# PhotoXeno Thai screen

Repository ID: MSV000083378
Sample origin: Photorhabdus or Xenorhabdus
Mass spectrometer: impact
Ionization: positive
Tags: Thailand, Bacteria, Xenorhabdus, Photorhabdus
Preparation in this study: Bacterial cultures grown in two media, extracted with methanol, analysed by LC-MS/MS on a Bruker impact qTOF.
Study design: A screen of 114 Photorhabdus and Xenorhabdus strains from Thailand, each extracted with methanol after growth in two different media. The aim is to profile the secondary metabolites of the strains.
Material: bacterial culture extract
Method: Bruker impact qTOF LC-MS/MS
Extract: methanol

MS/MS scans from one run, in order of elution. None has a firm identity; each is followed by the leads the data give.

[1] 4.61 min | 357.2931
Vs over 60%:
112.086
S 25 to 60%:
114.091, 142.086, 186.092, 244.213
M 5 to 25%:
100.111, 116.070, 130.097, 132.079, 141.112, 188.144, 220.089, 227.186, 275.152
By mass alone: 116.070 C5H10NO2+, 100.111 C6H14N+.

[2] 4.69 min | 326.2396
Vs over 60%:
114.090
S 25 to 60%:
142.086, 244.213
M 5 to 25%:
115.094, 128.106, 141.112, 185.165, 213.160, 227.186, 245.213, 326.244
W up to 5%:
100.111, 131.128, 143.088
Ranked ion formulas (unconfirmed): C17H32N3O3+ (80% of fragment height).

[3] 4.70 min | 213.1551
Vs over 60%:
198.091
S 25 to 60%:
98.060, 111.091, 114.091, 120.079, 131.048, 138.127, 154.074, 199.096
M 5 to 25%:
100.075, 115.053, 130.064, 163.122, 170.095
By mass alone: 138.127 C9H16N+.
